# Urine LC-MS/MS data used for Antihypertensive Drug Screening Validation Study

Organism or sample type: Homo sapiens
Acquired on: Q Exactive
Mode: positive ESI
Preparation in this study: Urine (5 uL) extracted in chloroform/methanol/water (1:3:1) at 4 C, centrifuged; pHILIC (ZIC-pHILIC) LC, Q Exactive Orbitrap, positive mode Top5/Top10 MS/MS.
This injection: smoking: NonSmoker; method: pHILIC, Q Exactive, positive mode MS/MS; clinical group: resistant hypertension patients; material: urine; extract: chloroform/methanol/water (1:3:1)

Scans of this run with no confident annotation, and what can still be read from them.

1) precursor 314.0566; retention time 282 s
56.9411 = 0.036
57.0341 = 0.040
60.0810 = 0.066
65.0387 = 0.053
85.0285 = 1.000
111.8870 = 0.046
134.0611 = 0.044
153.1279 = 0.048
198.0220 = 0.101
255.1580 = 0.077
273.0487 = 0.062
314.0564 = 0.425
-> Low-mass fragments fit 85.0285 C4H5O2+, 65.0387 C5H5+, 60.0810 C3H10N+.

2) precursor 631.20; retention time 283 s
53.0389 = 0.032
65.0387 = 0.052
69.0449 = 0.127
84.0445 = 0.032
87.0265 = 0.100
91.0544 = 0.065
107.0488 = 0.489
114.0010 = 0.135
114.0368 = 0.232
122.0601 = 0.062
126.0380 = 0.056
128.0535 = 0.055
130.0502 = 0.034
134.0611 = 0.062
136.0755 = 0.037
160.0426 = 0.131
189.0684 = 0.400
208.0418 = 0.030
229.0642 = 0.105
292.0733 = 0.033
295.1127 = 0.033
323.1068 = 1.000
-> Low-mass fragments fit 122.0601 C7H8NO+, 107.0488 C7H7O+, 91.0544 C7H7+, 69.0449 C3H5N2+, 65.0387 C5H5+.

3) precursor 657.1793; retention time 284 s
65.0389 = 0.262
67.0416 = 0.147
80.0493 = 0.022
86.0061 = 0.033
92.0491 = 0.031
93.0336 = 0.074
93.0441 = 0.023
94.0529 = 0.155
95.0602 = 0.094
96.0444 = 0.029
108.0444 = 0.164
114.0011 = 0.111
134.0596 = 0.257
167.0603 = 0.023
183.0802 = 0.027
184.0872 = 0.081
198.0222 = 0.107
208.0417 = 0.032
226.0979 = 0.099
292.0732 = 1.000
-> Low-mass fragments fit 134.0596 C8H8NO+, 108.0444 C6H6NO+, 95.0602 C5H7N2+, 93.0336 C6H5O+, 65.0389 C5H5+.

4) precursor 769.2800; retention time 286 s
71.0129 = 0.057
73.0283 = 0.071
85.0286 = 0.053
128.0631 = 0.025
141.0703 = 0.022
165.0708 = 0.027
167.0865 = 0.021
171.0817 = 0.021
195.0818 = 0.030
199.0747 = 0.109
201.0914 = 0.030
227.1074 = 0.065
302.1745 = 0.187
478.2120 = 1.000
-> Low-mass fragments fit 85.0286 C4H5O2+, 73.0283 C3H5O2+, 71.0129 C3H3O2+.

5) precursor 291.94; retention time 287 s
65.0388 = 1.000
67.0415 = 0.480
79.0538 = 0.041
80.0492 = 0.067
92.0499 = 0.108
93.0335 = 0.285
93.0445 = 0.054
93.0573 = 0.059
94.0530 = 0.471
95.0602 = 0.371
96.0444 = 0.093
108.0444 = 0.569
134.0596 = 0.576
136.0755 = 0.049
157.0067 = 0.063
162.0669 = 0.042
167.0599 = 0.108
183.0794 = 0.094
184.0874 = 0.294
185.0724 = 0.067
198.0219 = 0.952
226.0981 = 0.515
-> Low-mass fragments fit 80.0492 C5H6N+, 65.0388 C5H5+.

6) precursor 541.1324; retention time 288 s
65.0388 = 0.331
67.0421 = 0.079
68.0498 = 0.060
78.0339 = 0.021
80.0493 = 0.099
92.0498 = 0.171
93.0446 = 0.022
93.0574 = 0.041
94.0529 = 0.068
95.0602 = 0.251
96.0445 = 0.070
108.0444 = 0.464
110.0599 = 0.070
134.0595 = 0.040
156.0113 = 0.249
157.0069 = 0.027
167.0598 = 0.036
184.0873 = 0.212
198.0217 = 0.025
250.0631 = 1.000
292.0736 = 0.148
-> Low-mass fragments fit 110.0599 C6H8NO+, 108.0444 C6H6NO+, 96.0445 C5H6NO+, 95.0602 C5H7N2+, 92.0498 C6H6N+, 80.0493 C5H6N+, 68.0498 C4H6N+, 65.0388 C5H5+.

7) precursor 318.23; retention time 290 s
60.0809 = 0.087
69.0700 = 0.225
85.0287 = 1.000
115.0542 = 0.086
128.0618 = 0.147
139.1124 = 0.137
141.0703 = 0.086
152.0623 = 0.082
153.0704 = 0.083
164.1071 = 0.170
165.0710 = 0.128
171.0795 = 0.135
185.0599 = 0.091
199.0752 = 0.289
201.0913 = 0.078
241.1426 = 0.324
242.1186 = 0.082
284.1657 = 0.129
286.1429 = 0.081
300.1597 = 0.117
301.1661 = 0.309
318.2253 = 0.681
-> Low-mass fragments fit 115.0542 C9H7+, 85.0287 C4H5O2+, 69.0700 C5H9+, 60.0809 C3H10N+.

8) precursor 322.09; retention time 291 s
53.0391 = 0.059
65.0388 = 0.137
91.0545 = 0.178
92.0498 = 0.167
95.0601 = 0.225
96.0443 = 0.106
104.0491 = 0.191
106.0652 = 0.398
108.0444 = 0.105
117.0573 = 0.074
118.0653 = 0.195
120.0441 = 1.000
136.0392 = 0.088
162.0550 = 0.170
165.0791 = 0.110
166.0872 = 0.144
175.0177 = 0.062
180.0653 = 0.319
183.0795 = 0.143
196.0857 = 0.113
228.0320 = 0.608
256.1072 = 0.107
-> Low-mass fragments fit 120.0441 C7H6NO+, 118.0653 C8H8N+, 108.0444 C6H6NO+, 106.0652 C7H8N+, 104.0491 C7H6N+, 96.0443 C5H6NO+, 95.0601 C5H7N2+, 92.0498 C6H6N+, 91.0545 C7H7+, 65.0388 C5H5+.

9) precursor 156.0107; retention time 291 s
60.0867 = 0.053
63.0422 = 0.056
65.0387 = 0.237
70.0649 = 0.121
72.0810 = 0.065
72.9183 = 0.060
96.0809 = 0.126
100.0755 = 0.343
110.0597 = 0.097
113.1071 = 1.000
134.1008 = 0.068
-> Low-mass fragments fit 65.0387 C5H5+.

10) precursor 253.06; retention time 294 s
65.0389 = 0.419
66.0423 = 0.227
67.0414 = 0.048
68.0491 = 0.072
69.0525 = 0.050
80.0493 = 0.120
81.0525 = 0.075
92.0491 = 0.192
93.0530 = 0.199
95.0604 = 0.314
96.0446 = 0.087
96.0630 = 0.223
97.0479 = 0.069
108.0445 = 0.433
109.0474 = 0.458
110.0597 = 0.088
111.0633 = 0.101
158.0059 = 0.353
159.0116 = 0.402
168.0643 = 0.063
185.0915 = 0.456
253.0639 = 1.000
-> Low-mass fragments fit 110.0597 C6H8NO+, 108.0445 C6H6NO+, 96.0446 C5H6NO+, 95.0604 C5H7N2+, 80.0493 C5H6N+, 68.0491 C4H6N+, 65.0389 C5H5+.

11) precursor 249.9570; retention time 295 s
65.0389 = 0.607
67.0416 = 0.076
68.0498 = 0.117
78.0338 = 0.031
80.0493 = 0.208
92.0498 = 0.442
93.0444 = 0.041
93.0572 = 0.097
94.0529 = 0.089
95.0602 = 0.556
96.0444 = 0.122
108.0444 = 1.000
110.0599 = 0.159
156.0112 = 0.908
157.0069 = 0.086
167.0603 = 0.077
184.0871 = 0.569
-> Not annotated.

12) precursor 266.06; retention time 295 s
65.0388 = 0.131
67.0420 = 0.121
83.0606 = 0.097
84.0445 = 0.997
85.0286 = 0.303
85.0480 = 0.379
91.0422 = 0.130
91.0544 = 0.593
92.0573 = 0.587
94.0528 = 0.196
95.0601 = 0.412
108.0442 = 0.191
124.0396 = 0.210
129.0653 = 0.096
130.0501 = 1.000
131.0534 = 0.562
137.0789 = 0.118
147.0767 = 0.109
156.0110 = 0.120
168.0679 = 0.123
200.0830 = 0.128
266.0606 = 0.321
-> Low-mass fragments fit 124.0396 C6H6NO2+, 108.0442 C6H6NO+, 95.0601 C5H7N2+, 91.0544 C7H7+, 85.0286 C4H5O2+, 84.0445 C4H6NO+, 83.0606 C4H7N2+, 65.0388 C5H5+.

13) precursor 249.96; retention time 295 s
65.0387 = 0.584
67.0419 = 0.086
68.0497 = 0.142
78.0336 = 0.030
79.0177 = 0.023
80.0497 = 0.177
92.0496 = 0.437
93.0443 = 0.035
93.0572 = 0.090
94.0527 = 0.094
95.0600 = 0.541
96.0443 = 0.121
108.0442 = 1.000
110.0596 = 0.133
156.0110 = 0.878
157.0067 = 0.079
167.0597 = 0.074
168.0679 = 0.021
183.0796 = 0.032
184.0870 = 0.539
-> Unknown.

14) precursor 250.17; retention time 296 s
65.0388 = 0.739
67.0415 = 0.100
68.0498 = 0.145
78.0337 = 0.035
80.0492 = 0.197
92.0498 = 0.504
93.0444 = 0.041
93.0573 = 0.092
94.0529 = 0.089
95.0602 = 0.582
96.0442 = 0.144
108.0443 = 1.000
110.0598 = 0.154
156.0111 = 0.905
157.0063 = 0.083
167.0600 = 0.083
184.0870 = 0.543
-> No confident match or formula.

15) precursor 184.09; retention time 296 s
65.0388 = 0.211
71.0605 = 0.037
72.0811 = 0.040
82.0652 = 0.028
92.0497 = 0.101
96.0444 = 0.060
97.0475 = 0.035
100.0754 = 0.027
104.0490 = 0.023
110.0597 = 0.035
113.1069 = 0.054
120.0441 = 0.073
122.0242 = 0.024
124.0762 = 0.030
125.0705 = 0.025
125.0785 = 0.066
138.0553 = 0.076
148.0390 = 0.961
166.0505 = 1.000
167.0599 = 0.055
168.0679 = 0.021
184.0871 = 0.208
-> Low-mass fragments fit 92.0497 C6H6N+, 65.0388 C5H5+.
